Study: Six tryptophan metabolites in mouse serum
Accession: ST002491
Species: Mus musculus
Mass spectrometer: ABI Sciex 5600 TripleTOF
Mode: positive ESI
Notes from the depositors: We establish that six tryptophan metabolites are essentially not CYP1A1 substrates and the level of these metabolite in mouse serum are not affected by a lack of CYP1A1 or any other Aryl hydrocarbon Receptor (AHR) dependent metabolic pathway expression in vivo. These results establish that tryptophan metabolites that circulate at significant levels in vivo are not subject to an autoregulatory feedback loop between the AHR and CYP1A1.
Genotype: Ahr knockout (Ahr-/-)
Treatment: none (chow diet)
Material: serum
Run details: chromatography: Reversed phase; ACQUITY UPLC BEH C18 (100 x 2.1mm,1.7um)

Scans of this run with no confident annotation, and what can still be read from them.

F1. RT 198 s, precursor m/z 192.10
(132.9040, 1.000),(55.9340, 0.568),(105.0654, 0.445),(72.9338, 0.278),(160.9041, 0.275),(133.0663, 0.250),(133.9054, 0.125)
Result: Reads as inorganic or metal-containing ion.

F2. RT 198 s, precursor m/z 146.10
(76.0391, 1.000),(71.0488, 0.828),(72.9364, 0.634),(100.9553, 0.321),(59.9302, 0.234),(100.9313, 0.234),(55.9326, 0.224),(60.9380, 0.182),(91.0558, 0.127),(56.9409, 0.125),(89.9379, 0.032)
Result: Reads as inorganic or metal-containing ion. This scan alone may not settle the call.

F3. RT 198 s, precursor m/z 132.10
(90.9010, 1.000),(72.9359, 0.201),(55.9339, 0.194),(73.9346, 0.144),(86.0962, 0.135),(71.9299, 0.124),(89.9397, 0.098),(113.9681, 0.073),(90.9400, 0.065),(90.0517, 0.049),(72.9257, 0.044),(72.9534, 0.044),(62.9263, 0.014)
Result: Low-mass fragments fit 86.0962 C5H12N+. The spectrum may be mixed.

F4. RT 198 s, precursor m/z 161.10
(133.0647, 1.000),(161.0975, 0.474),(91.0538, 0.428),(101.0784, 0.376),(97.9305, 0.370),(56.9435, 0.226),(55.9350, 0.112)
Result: Reads as inorganic or metal-containing ion. This scan alone may not settle the call.

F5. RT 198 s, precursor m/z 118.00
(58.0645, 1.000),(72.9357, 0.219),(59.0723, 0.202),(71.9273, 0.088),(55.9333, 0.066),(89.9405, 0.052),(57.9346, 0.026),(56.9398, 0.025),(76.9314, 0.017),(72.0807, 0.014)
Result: Reads as inorganic or metal-containing ion. This scan alone may not settle the call.

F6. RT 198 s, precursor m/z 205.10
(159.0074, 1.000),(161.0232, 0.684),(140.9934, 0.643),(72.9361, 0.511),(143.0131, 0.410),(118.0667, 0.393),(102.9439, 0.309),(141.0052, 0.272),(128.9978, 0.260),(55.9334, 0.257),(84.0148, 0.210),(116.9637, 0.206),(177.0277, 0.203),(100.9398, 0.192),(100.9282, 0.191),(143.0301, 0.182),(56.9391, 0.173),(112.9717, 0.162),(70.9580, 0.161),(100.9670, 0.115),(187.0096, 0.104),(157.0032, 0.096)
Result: Reads as inorganic or metal-containing ion. This scan alone may not settle the call.

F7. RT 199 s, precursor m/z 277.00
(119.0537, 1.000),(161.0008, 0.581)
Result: Reads as inorganic or metal-containing ion. This scan alone may not settle the call.

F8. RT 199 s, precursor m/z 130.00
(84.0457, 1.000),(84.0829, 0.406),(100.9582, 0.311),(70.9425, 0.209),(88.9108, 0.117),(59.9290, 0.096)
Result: Reads as inorganic or metal-containing ion. This scan alone may not settle the call.

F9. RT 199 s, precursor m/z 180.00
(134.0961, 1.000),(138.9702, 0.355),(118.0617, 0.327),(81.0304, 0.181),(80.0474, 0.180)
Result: Reads as inorganic or metal-containing ion. This scan alone may not settle the call.

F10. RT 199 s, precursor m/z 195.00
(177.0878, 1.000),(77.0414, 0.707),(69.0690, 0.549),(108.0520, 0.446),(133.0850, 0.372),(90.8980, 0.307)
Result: Reads as inorganic or metal-containing ion. This scan alone may not settle the call.

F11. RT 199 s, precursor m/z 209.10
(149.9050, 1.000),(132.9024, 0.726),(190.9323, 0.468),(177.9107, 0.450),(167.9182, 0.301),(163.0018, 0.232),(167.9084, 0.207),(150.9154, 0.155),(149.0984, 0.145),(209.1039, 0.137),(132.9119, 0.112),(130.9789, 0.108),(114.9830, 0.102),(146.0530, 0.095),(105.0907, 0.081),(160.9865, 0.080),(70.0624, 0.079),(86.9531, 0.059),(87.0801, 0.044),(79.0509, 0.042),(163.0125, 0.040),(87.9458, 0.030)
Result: Reads as inorganic or metal-containing ion.

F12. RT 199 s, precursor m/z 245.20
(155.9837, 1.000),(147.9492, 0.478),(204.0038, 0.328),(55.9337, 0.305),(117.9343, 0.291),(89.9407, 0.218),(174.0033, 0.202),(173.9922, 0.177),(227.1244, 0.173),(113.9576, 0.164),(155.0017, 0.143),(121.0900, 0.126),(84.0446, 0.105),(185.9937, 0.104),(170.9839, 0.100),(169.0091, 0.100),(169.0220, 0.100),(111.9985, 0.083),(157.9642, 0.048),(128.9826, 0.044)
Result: Reads as inorganic or metal-containing ion. This scan alone may not settle the call.

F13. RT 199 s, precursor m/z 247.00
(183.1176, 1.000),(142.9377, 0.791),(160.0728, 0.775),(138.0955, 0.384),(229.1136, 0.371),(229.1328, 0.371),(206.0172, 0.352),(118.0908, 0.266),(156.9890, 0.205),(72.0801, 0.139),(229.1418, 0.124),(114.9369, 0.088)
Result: Reads as inorganic or metal-containing ion. This scan alone may not settle the call.

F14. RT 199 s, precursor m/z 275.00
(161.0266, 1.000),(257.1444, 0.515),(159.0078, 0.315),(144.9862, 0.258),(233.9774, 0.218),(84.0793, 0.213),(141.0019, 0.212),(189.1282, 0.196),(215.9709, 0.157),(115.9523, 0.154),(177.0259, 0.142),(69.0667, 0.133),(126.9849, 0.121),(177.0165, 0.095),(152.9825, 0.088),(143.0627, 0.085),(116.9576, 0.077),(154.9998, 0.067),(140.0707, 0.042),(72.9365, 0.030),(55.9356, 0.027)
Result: Reads as inorganic or metal-containing ion. This scan alone may not settle the call.

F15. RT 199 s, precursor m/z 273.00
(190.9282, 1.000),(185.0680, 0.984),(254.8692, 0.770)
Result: Reads as inorganic or metal-containing ion. This scan alone may not settle the call.

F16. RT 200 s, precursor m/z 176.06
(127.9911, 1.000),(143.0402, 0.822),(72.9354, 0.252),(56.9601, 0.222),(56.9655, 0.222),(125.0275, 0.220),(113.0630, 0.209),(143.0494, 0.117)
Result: Reads as inorganic or metal-containing ion. This scan alone may not settle the call.

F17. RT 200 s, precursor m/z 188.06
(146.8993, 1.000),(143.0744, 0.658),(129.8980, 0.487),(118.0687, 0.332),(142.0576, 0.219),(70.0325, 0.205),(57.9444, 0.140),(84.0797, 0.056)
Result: Reads as inorganic or metal-containing ion. This scan alone may not settle the call.

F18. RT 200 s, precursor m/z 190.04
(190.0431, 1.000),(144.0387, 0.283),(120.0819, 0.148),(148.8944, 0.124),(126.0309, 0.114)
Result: Reads as inorganic or metal-containing ion. This scan alone may not settle the call.

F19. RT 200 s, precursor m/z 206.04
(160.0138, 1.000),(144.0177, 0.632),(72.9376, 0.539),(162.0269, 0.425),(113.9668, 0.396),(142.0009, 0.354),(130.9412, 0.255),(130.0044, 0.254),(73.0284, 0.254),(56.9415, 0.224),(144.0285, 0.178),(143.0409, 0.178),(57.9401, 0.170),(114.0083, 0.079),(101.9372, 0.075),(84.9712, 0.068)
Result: Reads as siloxane background ion. This scan alone may not settle the call.

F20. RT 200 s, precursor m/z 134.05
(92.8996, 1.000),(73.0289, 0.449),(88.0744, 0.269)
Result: Reads as inorganic or metal-containing ion. This scan alone may not settle the call.

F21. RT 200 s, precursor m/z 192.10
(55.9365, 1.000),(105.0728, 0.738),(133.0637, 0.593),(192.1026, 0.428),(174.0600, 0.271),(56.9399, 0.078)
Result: Reads as inorganic or metal-containing ion. This scan alone may not settle the call.

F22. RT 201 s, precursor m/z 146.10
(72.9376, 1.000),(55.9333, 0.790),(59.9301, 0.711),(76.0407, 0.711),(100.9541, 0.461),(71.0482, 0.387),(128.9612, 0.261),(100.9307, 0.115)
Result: Reads as inorganic or metal-containing ion. This scan alone may not settle the call.
